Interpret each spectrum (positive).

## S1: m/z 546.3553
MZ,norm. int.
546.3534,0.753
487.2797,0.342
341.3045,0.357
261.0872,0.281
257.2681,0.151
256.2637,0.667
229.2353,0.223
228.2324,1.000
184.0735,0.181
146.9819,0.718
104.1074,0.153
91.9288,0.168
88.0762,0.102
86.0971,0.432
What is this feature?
Probably LPC 18:0, C26H54NO7P, as [M+Na]+. Elutes at 281 s.
Assigned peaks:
m/z 86.0971 C5H12N+
m/z 88.0762 C4H10NO+
m/z 104.1074 C5H14NO+
m/z 146.9819 C2H5NaO4P+
m/z 228.2324 C14H30NO+
m/z 256.2637 C16H34NO+
m/z 341.3045 C21H41O3+
m/z 487.2797 C23H45NaO7P+ (C3H9N lost)
m/z 546.3534 C26H54NNaO7P+ precursor

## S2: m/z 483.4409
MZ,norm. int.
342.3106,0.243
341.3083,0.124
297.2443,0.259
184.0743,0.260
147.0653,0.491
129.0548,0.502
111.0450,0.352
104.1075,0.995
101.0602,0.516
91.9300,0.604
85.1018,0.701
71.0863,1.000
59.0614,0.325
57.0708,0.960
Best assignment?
Best ion formula, uncertain: C30H59O4+. A better scan would help confirm this. Elutes at 299 s.
Assigned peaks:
m/z 57.0708 C4H9+
m/z 71.0863 C5H11+
m/z 85.1018 C6H13+
m/z 101.0602 C5H9O2+
m/z 111.0450 C6H7O2+
m/z 129.0548 C6H9O3+
m/z 147.0653 C6H11O4+
m/z 297.2443 C18H33O3+
m/z 341.3083 C21H41O3+

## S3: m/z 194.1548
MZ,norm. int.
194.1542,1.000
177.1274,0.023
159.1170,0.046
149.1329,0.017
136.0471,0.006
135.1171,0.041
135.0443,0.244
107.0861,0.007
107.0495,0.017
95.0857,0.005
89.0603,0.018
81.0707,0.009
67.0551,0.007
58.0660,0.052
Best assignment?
C12H20NO+; most likely C12H19NO as [M+H]+. No structure assigned. Elutes at 276 s.

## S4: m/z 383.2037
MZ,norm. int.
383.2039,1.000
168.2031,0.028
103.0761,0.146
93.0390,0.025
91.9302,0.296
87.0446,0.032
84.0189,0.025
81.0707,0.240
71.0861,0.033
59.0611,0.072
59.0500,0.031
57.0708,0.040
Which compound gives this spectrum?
Composition C18H32NaO7+; not identified further. Class: Carboxylic acids and derivatives. This ion alone may not settle the call. Elutes at 301 s.
Assigned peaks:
m/z 57.0708 C4H9+
m/z 59.0500 C3H7O+
m/z 71.0861 C5H11+
m/z 81.0707 C6H9+
m/z 87.0446 C4H7O2+
m/z 103.0761 C5H11O2+
m/z 383.2039 C18H32NaO7+ precursor

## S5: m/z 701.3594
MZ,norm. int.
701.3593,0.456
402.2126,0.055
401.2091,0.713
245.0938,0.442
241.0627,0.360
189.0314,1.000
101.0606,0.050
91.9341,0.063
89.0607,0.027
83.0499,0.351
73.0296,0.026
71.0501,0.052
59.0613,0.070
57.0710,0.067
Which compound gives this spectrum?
Best ion formula, uncertain: C35H59O10P2+. Elutes at 275 s.
Assigned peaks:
m/z 57.0710 C4H9+
m/z 71.0501 C4H7O+
m/z 83.0499 C5H7O+
m/z 101.0606 C5H9O2+
m/z 189.0314 C7H10O4P+
m/z 241.0627 C11H14O4P+
m/z 245.0938 C11H18O4P+
m/z 401.2091 C20H34O6P+
m/z 701.3593 C35H59O10P2+ precursor
Candidates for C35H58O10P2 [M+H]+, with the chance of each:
14% COP(=O)(OCC(CO)(CO)COP(=O)(OC)Oc1ccc(C(C)(C)C)cc1C(C)(C)C)Oc1ccc(C(C)(C)C)cc1C(C)(C)C (in silico)
86% other

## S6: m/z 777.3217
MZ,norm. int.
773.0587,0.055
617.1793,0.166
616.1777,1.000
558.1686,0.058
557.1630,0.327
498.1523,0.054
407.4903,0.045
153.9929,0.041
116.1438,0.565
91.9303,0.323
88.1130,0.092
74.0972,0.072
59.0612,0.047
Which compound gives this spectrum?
By mass alone: 116.1438 C7H18N+, 88.1130 C5H14N+, 74.0972 C4H12N+. Elutes at 311 s.

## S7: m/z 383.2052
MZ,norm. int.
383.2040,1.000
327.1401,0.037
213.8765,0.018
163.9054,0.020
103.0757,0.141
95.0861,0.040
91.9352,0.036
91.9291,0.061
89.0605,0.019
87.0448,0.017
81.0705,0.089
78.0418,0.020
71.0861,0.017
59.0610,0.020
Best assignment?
Likely Tributyl citrate, CCCCOC(=O)CC(O)(CC(=O)OCCCC)C(=O)OCCCC (C18H32O7, [M+Na]+). Class: Carboxylic acids and derivatives. This ion alone may not settle the call. Elutes at 271 s.
Assigned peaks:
m/z 71.0861 C5H11+
m/z 81.0705 C6H9+
m/z 87.0448 C4H7O2+
m/z 89.0605 C4H9O2+
m/z 95.0861 C7H11+
m/z 103.0757 C5H11O2+
m/z 327.1401 C14H24NaO7+ (C4H8 lost)
m/z 383.2040 C18H32NaO7+ precursor

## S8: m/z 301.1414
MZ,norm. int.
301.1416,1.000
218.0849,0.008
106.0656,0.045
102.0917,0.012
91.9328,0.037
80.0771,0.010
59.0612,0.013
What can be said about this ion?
By mass alone: 106.0656 C7H8N+, 59.0612 C2H7N2+. Elutes at 293 s.

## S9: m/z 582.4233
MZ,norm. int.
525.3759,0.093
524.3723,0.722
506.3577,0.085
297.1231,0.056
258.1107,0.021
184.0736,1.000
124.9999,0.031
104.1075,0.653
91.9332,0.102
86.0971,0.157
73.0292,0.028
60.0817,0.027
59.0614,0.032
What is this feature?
By mass alone: 104.1075 C5H14NO+, 86.0971 C5H12N+. Commonly read as 104.1075 (choline), though other structures fit. Elutes at 295 s.

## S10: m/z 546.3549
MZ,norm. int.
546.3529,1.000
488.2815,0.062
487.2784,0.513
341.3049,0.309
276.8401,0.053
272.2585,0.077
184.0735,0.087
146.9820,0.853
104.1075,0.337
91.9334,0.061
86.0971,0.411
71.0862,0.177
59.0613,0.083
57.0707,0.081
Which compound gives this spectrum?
C26H54NNaO7P+; most likely C26H54NO7P as [M+Na]+. No structure assigned. Class: Glycerophospholipids. Elutes at 290 s.
Assigned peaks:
m/z 57.0707 C4H9+
m/z 71.0862 C5H11+
m/z 86.0971 C5H12N+
m/z 104.1075 C5H14NO+
m/z 146.9820 C2H5NaO4P+
m/z 272.2585 C16H34NO2+
m/z 341.3049 C21H41O3+
m/z 487.2784 C23H45NaO7P+ (C3H9N lost)
m/z 546.3529 C26H54NNaO7P+ precursor

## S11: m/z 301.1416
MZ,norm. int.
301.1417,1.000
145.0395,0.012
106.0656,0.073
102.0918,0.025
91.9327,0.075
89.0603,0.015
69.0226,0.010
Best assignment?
By mass alone: 106.0656 C7H8N+, 89.0603 C4H9O2+. Commonly read as 89.0603 (polyethylene glycol unit), though other structures fit. Elutes at 308 s.

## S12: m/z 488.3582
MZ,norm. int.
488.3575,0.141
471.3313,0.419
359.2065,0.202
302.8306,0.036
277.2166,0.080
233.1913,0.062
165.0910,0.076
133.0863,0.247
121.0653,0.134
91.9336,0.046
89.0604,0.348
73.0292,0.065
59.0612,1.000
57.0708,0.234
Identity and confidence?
Composition C26H50NO7+; not identified further. Class: Benzene and substituted derivatives. Elutes at 288 s.
Assigned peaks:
m/z 57.0708 C4H9+
m/z 73.0292 C3H5O2+
m/z 121.0653 C8H9O+
m/z 165.0910 C10H13O2+
m/z 233.1913 C16H25O+
m/z 359.2065 C18H31O7+
m/z 471.3313 C26H47O7+ (NH3 lost)
m/z 488.3575 C26H50NO7+ precursor

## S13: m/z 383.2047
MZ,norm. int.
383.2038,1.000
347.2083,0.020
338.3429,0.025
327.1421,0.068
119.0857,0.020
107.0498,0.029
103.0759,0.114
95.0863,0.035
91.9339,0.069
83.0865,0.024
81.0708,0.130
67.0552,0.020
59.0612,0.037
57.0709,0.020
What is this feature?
[M+Na]+ of C18H32O7; best candidate, uncertain: Tributyl citrate, CCCCOC(=O)CC(O)(CC(=O)OCCCC)C(=O)OCCCC. This ion alone may not settle the call. Elutes at 289 s.
Assigned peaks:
m/z 57.0709 C4H9+
m/z 67.0552 C5H7+
m/z 81.0708 C6H9+
m/z 83.0865 C6H11+
m/z 95.0863 C7H11+
m/z 103.0759 C5H11O2+
m/z 107.0498 C7H7O+
m/z 119.0857 C9H11+
m/z 327.1421 C14H24NaO7+ (C4H8 lost)
m/z 383.2038 C18H32NaO7+ precursor

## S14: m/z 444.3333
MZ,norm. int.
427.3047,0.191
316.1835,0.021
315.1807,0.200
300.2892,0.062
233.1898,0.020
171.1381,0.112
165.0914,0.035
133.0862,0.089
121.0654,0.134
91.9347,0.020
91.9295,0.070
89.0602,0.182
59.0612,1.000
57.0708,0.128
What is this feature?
Composition C24H46NO6+; not identified further. Elutes at 271 s.

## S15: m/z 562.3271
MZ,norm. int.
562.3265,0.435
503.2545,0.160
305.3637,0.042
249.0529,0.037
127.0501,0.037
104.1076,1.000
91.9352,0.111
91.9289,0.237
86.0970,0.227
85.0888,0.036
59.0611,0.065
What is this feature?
Tentatively the lipid LPC 18:0 (C26H54NO7P, [M+K]+). Elutes at 306 s.
Assigned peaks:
m/z 86.0970 C5H12N+
m/z 104.1076 C5H14NO+
m/z 503.2545 C23H45KO7P+ (C3H9N lost)
m/z 562.3265 C26H54KNO7P+ precursor

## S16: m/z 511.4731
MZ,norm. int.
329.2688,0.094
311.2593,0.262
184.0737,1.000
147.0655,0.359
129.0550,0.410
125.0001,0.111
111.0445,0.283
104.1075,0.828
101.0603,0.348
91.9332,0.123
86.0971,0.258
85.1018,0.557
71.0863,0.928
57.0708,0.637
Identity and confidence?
By mass alone: 104.1075 C5H14NO+, 86.0971 C5H12N+, 85.1018 C6H13+, 71.0863 C5H11+, 57.0708 C4H9+. Commonly read as 104.1075 (choline), though other structures fit. Elutes at 277 s.

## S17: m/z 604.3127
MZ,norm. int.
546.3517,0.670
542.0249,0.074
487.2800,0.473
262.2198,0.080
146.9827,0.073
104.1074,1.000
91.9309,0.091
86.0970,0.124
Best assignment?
By mass alone: 104.1074 C5H14NO+, 86.0970 C5H12N+. Commonly read as 104.1074 (choline), though other structures fit. Elutes at 297 s.

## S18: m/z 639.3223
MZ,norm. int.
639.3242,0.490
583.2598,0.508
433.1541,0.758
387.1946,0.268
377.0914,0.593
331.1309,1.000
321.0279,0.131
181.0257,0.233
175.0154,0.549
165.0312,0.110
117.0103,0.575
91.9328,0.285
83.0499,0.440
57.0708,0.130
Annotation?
Neutral losses: C4H8 to 583.2598. By mass alone: 57.0708 C4H9+. Elutes at 293 s.

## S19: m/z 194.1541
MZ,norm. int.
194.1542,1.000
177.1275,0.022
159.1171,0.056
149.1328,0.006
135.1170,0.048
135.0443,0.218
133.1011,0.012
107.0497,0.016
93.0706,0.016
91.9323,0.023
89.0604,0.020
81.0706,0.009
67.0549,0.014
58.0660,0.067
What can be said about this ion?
C12H20NO+; most likely C12H19NO as [M+H]+. No structure assigned. Elutes at 303 s.

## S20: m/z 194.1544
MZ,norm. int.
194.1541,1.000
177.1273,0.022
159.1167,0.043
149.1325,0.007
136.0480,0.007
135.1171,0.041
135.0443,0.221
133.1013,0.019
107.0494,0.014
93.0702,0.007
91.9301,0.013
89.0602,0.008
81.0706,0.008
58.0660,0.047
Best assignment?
C12H20NO+; most likely C12H19NO as [M+H]+. No structure assigned. Elutes at 292 s.

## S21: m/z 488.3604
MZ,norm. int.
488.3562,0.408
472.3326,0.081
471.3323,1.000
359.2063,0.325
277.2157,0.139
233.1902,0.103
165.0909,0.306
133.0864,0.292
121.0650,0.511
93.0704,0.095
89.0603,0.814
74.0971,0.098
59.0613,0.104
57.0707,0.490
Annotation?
Likely CC(C)(C)CC(C)(C)c1ccc(OCCOCCOCCOCCOCCOCCO)cc1 (C26H46O7, [M+NH4]+). Class: Benzene and substituted derivatives. Elutes at 276 s.
Assigned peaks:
m/z 57.0707 C4H9+
m/z 93.0704 C7H9+
m/z 121.0650 C8H9O+
m/z 165.0909 C10H13O2+
m/z 233.1902 C16H25O+
m/z 359.2063 C18H31O7+
m/z 471.3323 C26H47O7+ (NH3 lost)
m/z 472.3326 C25H46NO7+ (CH4 lost)
m/z 488.3562 C26H50NO7+ precursor
Candidates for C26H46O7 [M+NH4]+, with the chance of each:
76% CC(C)(C)CC(C)(C)c1ccc(OCCOCCOCCOCCOCCOCCO)cc1
24% other

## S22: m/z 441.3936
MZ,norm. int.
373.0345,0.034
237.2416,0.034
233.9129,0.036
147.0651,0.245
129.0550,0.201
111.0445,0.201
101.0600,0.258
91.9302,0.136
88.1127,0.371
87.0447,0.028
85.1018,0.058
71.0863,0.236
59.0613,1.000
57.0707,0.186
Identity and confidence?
C27H53O4+; most likely C27H52O4 as [M+H]+. No structure assigned. Much of the strong signal is not assigned to this ion. Elutes at 279 s.

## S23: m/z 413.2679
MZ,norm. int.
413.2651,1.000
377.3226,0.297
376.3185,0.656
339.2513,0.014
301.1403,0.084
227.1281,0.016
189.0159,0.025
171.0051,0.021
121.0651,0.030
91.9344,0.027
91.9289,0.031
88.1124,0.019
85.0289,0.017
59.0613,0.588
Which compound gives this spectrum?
Best ion formula, uncertain: C24H38NaO4+. A better scan would help confirm this. Much of the strong signal is not assigned to this ion. Elutes at 275 s.

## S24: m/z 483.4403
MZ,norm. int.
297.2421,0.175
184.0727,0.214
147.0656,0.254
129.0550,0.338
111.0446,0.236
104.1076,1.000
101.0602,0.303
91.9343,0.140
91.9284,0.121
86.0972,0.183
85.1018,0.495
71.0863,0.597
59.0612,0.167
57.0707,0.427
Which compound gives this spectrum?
By mass alone: 104.1076 C5H14NO+, 86.0972 C5H12N+, 85.1018 C6H13+, 71.0863 C5H11+, 59.0612 C2H7N2+, 57.0707 C4H9+. Commonly read as 104.1076 (choline), though other structures fit. Elutes at 288 s.

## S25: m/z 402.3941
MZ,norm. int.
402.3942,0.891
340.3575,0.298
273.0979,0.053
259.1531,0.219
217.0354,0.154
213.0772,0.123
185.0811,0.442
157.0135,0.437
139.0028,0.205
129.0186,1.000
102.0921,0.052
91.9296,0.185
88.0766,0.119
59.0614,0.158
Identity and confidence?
By mass alone: 88.0766 C4H10NO+, 59.0614 C2H7N2+. Elutes at 296 s.

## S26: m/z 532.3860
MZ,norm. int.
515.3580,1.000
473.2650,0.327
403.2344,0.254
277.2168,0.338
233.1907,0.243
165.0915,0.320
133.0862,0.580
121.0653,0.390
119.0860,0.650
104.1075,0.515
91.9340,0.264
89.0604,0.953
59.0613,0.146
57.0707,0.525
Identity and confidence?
Tentative formulas, best first: C28H54NO8+ 0.64. Assuming C28H54NO8+: assigned ions: 515.3580 C28H51O8+, 403.2344 C20H35O8+, 277.2168 C18H29O2+, 233.1907 C16H25O+, 165.0915 C10H13O2+, 121.0653 C8H9O+, 119.0860 C9H11+, 57.0707 C4H9+. Elutes at 274 s.

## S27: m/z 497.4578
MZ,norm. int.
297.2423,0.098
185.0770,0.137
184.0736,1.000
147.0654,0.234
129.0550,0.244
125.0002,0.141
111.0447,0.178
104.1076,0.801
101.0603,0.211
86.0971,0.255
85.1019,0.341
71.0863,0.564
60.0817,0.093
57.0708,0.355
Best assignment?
By mass alone: 104.1076 C5H14NO+, 86.0971 C5H12N+, 85.1019 C6H13+, 71.0863 C5H11+, 60.0817 C3H10N+, 57.0708 C4H9+. Commonly read as 104.1076 (choline), though other structures fit. Elutes at 303 s.

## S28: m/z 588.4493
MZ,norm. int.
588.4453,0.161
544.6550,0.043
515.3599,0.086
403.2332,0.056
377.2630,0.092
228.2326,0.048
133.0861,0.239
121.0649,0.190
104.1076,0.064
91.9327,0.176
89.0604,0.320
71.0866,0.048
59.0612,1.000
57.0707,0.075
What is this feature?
Composition C32H62NO8+; not identified further. A better scan would help confirm this. Much of the strong signal is not assigned to this ion. Elutes at 273 s.

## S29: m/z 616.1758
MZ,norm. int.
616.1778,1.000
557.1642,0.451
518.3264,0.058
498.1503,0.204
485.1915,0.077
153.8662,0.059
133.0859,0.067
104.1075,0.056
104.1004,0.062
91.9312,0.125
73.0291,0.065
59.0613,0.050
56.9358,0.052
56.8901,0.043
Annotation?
By mass alone: 104.1075 C5H14NO+, 73.0291 C3H5O2+, 59.0613 C2H7N2+. Elutes at 279 s.

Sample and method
Sample origin: Homo sapiens
Instrument: Q-Exactive
Preparation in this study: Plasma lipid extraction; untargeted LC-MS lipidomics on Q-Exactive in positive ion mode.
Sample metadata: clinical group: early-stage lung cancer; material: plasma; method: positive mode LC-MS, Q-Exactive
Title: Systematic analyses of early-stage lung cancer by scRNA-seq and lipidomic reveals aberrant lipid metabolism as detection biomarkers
